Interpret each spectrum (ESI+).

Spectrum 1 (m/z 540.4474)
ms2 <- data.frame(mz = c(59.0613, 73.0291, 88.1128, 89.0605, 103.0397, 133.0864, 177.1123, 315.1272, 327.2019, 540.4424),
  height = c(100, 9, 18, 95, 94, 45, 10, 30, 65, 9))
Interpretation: C28H62NO8+; most likely C28H58O8 as [M+NH4]+. No structure assigned. Estimated probability 0.76. Retention 287 s.
Candidates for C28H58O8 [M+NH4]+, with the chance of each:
  CCCCCCCCCCCCCCOCCOCCOCCOCCOCCOCCOCCO 0.38
  CCCCCCCCCCCCC(C)OCCOCCOCCOCCOCCOCCOCCO (in silico) 0.03
  something else 0.59
Assigned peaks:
  327.2019: C14H31O8+
  103.0397: C4H7O3+
  73.0291: C3H5O2+

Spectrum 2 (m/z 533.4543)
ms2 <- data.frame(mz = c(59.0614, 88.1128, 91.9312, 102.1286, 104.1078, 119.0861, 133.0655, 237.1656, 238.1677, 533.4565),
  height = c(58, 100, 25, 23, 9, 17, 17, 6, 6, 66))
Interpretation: Composition C32H62NaO4+; not identified further. Another ion of the same compound would help confirm this. Much of the strong signal is not assigned to this ion. Retention 286 s.

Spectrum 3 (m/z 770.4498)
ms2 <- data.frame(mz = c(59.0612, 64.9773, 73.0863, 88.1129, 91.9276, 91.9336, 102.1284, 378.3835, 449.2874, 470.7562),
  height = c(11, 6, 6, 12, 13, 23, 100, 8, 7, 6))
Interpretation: By mass alone: 102.1284 C6H16N+, 88.1129 C5H14N+, 59.0612 C2H7N2+. Retention 284 s.

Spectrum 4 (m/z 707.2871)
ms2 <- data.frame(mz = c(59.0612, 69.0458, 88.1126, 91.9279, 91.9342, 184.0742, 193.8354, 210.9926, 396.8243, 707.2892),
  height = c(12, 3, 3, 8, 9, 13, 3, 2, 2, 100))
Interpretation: By mass alone: 88.1126 C5H14N+, 69.0458 C3H5N2+, 59.0612 C2H7N2+. Retention 291 s.

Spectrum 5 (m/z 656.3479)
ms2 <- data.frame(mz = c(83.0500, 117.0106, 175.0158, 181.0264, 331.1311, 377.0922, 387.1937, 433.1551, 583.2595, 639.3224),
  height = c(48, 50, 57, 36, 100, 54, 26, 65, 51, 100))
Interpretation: Mass differences fit NH3 to 639.3224. Tentative formulas, best first: C42H46N3O4+ (94% of fragment height). Retention 287 s.

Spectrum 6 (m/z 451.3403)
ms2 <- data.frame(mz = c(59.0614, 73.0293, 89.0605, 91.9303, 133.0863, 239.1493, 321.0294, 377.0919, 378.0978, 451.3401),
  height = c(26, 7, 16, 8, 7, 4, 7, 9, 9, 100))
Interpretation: By mass alone: 89.0605 C4H9O2+, 73.0293 C3H5O2+, 59.0614 C2H7N2+. Often a marker: 89.0605 (polyethylene glycol unit); isomers are possible. Retention 288 s.

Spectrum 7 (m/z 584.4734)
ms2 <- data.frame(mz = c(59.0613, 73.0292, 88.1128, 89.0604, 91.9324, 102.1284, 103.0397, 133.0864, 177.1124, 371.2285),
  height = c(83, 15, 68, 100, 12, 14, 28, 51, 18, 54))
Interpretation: Composition C30H66NO9+; not identified further. Class: Organooxygen compounds. This scan alone may not settle the call. Estimated probability 0.95. Retention 282 s.
Assigned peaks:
  371.2285: C16H35O9+
  177.1124: C8H17O4+
  133.0864: C6H13O3+
  103.0397: C4H7O3+
  89.0604: C4H9O2+
  73.0292: C3H5O2+

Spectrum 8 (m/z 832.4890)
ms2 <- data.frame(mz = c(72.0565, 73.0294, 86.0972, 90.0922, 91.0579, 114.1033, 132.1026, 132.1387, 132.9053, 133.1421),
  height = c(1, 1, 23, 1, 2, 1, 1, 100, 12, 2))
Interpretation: By mass alone: 132.1387 C7H18NO+, 86.0972 C5H12N+. Retention 282 s.

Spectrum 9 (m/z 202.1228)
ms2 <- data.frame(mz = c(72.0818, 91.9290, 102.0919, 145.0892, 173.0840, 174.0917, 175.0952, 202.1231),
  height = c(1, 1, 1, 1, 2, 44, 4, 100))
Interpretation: Tentatively 6-ethoxy-2,4-dimethylquinoline, CCOc1ccc2nc(C)cc(C)c2c1 (C13H15NO, [M+H]+). Estimated probability 0.66. Retention 288 s.
Candidates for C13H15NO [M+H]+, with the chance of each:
  6-ethoxy-2,4-dimethylquinoline, CCOc1ccc2nc(C)cc(C)c2c1 0.66
  something else 0.34
Assigned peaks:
  202.1231: C13H16NO+ (precursor)
  174.0917: C11H12NO+ (loss of C2H4)

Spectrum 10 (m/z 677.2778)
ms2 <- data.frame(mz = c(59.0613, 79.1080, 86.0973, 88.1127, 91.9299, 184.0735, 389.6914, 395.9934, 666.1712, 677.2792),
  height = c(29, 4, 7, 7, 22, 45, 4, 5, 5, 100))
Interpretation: By mass alone: 88.1127 C5H14N+, 86.0973 C5H12N+, 59.0613 C2H7N2+. Retention 290 s.

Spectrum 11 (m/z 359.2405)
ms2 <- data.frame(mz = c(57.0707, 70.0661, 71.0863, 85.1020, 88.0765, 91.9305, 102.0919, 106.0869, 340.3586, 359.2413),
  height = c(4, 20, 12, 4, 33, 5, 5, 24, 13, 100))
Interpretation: By mass alone: 106.0869 C4H12NO2+, 88.0765 C4H10NO+, 85.1020 C6H13+, 71.0863 C5H11+, 70.0661 C4H8N+, 57.0707 C4H9+. Often a marker: 70.0661 (proline immonium); isomers are possible. Retention 290 s.

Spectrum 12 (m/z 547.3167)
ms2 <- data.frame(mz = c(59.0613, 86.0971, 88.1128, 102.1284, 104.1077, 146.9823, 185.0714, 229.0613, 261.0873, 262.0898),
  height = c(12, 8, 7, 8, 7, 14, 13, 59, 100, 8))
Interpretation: By mass alone: 104.1077 C5H14NO+, 102.1284 C6H16N+, 88.1128 C5H14N+, 86.0971 C5H12N+, 59.0613 C2H7N2+. Retention 283 s.

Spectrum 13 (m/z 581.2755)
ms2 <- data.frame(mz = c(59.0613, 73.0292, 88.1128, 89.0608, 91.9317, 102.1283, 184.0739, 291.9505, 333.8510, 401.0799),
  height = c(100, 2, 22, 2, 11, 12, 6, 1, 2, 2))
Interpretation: By mass alone: 102.1283 C6H16N+, 88.1128 C5H14N+, 59.0613 C2H7N2+. Retention 282 s.

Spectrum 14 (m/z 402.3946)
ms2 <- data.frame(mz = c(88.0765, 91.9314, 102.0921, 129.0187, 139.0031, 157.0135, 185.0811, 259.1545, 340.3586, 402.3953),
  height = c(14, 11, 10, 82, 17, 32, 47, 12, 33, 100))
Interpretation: Ion formula probably C24H52NO3+. The call may need more than this one scan. Much of the strong signal is not assigned to this ion. Retention 289 s.

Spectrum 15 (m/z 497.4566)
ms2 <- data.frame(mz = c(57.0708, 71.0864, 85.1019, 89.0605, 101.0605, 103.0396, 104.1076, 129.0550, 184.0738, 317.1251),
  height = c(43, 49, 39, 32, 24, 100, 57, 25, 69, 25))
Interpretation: By mass alone: 104.1076 C5H14NO+, 103.0396 C4H7O3+, 89.0605 C4H9O2+, 85.1019 C6H13+, 71.0864 C5H11+, 57.0708 C4H9+. Often a marker: 104.1076 (choline), 89.0605 (polyethylene glycol unit); isomers are possible. Retention 285 s.

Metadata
Source: Homo sapiens
MS platform: Q-Exactive
Study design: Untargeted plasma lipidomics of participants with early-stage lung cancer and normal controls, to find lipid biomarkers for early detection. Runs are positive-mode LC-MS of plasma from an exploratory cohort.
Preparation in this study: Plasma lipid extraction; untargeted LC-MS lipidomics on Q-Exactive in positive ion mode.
Clinical group: early-stage lung cancer
Method: positive mode LC-MS, Q-Exactive
Material: plasma
Data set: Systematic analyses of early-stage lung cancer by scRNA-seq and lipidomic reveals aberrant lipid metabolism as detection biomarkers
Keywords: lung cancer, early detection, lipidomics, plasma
